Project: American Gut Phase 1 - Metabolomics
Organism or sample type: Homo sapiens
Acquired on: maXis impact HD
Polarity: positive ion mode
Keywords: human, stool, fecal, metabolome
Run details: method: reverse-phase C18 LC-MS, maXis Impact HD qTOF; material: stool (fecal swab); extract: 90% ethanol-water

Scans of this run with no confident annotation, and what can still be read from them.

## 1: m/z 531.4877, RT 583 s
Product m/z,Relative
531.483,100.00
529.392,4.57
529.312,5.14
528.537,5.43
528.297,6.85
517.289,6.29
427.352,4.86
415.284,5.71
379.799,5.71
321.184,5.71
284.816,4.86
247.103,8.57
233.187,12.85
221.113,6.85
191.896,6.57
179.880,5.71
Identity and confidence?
Ion formula probably C32H64N2NaO2+. This ion alone may not settle the call.

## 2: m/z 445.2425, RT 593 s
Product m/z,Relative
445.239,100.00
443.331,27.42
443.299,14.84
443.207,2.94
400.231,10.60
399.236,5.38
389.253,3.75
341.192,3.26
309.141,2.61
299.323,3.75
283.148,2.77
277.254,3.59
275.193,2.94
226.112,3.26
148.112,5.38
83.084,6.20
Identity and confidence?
Precursor loses CH2O2 to 399.236. Small ions: 148.112 C10H14N+.

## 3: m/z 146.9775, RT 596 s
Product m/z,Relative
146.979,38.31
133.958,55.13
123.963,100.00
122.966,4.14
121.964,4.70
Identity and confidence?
Likely inorganic or metal-containing ion. (p = 0.80)

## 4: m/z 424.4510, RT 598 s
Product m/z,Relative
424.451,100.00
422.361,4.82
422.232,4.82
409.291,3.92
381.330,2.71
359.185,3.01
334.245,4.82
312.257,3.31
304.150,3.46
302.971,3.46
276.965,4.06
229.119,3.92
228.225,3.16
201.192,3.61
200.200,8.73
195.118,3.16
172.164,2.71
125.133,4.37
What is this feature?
Ion formula probably C28H58NO+. A better scan would help confirm this.

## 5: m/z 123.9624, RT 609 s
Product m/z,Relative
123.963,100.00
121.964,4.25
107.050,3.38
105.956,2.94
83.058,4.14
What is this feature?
Likely inorganic or metal-containing ion. A better scan would help confirm this. (p = 0.72)

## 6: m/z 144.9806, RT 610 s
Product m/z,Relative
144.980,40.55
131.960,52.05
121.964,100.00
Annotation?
Likely inorganic or metal-containing ion. (p = 0.80)

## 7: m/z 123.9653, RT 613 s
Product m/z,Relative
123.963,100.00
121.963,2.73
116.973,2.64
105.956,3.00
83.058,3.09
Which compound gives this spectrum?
Likely inorganic or metal-containing ion. (p = 0.80)

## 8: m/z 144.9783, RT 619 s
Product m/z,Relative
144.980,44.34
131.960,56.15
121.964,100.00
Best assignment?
Likely inorganic or metal-containing ion. (p = 0.80)

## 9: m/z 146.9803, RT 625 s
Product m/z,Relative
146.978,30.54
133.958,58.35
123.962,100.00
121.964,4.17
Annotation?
Likely inorganic or metal-containing ion. (p = 0.80)

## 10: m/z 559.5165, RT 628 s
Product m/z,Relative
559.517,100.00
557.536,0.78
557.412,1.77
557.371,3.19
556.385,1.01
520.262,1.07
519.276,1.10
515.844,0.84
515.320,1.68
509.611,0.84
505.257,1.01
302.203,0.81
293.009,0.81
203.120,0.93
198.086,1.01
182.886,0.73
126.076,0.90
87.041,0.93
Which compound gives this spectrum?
The ion is C34H68N2NaO2+. This ion alone may not settle the call.

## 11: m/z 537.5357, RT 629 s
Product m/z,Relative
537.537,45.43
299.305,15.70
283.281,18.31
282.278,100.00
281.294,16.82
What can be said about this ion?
[M+H]+ of C34H68N2O2; a weak lead is N-[2-(hexadecanoylamino)ethyl]hexadecanamide, CCCCCCCCCCCCCCCC(=O)NCCNC(=O)CCCCCCCCCCCCCCC or something close to it. (p = 0.68).
Chance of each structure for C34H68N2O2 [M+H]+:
- N-[2-(hexadecanoylamino)ethyl]hexadecanamide, CCCCCCCCCCCCCCCC(=O)NCCNC(=O)CCCCCCCCCCCCCCC 68%
- none of these 32%
Peaks:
- 537.537: C34H69N2O2+ precursor
- 299.305: C18H39N2O+
- 282.278: C18H36NO+
- 281.294: C18H37N2+
